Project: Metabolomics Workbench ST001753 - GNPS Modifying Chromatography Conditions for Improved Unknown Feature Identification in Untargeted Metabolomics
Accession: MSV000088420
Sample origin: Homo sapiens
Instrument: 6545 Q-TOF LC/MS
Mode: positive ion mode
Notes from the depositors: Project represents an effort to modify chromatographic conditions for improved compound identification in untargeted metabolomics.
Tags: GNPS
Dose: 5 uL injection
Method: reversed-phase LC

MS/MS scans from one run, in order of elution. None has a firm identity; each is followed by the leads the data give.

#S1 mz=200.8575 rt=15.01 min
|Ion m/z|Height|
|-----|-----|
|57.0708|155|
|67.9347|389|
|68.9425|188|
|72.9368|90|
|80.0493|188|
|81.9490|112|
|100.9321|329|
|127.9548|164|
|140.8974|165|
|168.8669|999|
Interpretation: Likely inorganic or metal-containing ion.

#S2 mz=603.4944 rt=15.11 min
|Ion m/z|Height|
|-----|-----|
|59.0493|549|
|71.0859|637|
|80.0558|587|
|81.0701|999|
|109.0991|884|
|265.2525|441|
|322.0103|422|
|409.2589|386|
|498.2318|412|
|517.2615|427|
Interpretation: Best ion formula, uncertain: C36H68NaO5+. Another ion of the same compound would help confirm this.

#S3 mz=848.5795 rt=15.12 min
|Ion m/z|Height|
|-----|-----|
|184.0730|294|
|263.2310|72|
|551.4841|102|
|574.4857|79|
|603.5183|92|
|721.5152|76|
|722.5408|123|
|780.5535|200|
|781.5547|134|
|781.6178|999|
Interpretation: Best ion formula, uncertain: C48H83NO9P+.

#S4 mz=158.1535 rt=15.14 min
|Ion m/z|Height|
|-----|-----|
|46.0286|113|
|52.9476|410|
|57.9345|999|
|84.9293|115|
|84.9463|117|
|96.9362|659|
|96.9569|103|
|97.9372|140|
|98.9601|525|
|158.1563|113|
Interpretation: Best ion formula, uncertain: C9H20NO+. This spectrum alone may not be enough to confirm it. Much of the strong signal is not assigned to this ion.

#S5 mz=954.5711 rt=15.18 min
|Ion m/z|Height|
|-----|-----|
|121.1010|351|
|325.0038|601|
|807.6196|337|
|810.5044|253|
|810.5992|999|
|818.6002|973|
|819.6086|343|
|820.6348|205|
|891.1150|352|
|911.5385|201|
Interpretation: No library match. No confident formula. Fragments with one fitting formula: 121.1010 C9H13+.

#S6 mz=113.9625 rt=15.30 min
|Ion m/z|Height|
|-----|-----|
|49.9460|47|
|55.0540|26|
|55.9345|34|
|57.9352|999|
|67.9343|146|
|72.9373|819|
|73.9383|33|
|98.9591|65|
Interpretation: Likely inorganic or metal-containing ion.

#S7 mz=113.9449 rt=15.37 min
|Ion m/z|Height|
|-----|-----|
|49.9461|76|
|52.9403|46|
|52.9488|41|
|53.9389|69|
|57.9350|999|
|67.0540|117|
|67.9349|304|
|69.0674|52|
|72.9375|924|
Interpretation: Likely inorganic or metal-containing ion.

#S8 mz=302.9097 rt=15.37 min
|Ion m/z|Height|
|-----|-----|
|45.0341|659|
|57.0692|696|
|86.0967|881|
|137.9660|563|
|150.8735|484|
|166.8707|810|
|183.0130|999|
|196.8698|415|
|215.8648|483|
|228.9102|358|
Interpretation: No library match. No confident formula. Mass differences fit C2H2O3 to 228.9102. Fragments with one fitting formula: 86.0967 C5H12N+, 57.0692 C4H9+, 45.0341 C2H5O+. Often a marker: 86.0967 (leucine or isoleucine immonium); isomers are possible.

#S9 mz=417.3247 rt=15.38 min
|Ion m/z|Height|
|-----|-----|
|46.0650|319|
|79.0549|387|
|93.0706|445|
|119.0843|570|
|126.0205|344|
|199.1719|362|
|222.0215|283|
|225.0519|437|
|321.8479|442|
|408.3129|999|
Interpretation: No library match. No confident formula. Fragments with one fitting formula: 93.0706 C7H9+, 79.0549 C6H7+, 46.0650 C2H8N+.

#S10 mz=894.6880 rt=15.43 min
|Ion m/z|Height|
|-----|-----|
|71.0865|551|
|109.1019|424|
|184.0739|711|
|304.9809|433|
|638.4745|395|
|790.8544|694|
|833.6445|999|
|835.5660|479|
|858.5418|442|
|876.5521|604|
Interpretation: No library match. No confident formula. Fragments with one fitting formula: 109.1019 C8H13+, 71.0865 C5H11+.

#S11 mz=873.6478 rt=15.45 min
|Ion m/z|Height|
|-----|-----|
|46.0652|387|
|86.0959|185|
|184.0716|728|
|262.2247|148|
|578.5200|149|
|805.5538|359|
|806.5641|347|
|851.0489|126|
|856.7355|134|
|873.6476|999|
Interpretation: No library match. No confident formula. Fragments with one fitting formula: 86.0959 C5H12N+, 46.0652 C2H8N+.

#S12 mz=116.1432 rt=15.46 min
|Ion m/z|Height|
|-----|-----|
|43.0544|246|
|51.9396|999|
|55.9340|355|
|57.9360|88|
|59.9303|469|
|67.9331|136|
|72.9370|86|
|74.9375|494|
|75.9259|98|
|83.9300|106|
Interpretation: Best ion formula, uncertain: C7H18N+. This spectrum alone may not be enough to confirm it. Much of the strong signal is not assigned to this ion.

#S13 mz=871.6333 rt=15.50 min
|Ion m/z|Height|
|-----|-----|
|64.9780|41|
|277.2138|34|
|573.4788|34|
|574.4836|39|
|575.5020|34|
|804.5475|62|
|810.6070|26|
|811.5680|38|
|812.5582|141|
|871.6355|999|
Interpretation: A weak lead: PC O-42:6, C50H90NO7P, [M+Na]+. What was isolated is the M+1 isotope of that ion.

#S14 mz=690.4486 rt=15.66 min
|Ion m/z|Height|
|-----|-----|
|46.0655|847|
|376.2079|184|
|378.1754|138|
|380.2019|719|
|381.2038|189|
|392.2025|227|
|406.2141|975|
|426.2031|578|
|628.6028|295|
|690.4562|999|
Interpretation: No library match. No confident formula. Fragments with one fitting formula: 46.0655 C2H8N+.

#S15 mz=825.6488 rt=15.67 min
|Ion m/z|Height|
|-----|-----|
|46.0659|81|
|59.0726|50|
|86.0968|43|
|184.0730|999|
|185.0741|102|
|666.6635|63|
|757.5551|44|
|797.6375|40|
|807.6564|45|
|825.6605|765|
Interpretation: Ion C47H90N2O7P+, likely [M+H]+ of C47H89N2O7P; structure open.
Peaks: 184.0730 C5H15NO4P+; 86.0968 C5H12N+; 46.0659 C2H8N+

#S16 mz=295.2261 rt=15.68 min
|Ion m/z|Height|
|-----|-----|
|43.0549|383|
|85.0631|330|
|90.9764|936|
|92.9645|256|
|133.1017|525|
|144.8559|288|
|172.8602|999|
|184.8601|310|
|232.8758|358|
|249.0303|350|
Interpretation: Best ion formula, uncertain: C18H31O3+. Much of the strong signal is not assigned to this ion.

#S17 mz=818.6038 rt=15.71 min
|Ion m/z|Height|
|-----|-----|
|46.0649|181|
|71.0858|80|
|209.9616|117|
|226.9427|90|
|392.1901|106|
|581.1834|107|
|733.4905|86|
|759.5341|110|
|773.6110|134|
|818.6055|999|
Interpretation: Best ion formula, uncertain: C46H86NNaO7P+. A better scan would help confirm this.

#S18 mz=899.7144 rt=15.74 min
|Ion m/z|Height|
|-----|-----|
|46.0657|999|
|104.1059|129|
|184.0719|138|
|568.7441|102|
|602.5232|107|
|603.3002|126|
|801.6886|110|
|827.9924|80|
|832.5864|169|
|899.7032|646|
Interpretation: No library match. No confident formula. Fragments with one fitting formula: 104.1059 C5H14NO+, 46.0657 C2H8N+.

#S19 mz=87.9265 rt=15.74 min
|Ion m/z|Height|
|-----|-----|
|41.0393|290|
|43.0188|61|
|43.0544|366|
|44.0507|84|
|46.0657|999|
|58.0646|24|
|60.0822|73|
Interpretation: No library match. No confident formula.

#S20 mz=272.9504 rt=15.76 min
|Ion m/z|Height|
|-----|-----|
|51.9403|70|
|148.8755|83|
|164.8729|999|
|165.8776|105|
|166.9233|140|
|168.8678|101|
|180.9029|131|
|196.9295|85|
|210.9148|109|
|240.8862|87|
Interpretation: Likely inorganic or metal-containing ion.

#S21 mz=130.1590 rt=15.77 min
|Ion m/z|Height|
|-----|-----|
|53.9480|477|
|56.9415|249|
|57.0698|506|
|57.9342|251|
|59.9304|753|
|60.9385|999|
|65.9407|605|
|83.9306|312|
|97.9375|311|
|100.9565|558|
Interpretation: Best ion formula, uncertain: C8H20N+. Much of the strong signal is not assigned to this ion.

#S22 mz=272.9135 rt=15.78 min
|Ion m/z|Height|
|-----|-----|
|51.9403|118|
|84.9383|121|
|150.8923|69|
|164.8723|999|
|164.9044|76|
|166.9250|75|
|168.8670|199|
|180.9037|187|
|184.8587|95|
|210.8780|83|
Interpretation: Likely inorganic or metal-containing ion.

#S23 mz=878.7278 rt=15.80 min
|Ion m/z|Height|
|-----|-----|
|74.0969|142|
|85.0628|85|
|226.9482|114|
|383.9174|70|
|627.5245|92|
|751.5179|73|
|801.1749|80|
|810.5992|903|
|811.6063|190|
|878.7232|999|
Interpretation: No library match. No confident formula. Fragments with one fitting formula: 74.0969 C4H12N+.

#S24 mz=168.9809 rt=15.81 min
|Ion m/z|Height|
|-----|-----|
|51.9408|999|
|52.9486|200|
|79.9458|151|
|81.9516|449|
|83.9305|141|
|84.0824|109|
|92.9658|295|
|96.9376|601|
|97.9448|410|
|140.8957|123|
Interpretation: Likely inorganic or metal-containing ion.

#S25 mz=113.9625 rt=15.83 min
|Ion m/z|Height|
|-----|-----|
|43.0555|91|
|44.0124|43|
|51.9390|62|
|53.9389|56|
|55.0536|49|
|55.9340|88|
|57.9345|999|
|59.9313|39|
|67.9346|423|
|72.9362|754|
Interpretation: Likely inorganic or metal-containing ion.

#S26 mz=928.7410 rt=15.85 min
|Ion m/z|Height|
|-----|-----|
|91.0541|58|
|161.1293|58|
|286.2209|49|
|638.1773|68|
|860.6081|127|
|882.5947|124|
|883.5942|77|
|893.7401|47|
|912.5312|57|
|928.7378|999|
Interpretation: Best ion formula, uncertain: C60H98NO6+.

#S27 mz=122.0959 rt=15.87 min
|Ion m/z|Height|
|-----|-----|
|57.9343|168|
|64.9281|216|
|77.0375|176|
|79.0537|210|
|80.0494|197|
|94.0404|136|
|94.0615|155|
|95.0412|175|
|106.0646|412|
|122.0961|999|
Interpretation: Ion C8H12N+, likely [M+H]+ of C8H11N; structure open.

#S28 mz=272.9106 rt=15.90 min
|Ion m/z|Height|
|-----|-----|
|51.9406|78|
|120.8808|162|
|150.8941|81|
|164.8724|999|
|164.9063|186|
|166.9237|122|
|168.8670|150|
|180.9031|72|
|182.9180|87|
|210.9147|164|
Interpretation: Likely inorganic or metal-containing ion.

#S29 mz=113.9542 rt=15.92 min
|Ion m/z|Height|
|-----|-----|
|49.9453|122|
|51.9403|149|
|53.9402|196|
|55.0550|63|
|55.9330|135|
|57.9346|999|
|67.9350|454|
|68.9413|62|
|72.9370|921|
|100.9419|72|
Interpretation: Likely inorganic or metal-containing ion.

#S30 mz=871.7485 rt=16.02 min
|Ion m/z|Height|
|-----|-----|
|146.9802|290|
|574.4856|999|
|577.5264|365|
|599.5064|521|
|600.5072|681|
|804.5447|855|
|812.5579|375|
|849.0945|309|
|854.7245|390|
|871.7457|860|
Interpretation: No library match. No confident formula. Mass differences fit NH3 to 854.7245.

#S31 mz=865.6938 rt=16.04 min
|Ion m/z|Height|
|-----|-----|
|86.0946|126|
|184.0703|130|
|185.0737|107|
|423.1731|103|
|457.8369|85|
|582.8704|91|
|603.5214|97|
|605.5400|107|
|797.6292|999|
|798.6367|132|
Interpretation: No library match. No confident formula. Mass differences fit C5H8 to 797.6292.

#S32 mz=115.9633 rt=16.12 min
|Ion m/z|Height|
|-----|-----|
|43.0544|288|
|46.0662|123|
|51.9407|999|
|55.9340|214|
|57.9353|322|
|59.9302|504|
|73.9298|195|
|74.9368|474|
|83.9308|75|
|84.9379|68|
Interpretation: Likely inorganic or metal-containing ion.

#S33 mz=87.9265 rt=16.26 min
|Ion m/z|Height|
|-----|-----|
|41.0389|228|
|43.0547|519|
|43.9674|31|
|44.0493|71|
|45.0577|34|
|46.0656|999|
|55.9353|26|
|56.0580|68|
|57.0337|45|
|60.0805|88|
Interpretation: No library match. No confident formula.

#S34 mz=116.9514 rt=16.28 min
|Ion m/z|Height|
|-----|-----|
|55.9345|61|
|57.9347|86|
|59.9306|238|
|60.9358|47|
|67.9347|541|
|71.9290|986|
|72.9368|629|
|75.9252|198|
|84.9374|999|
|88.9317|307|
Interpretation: Likely inorganic or metal-containing ion.
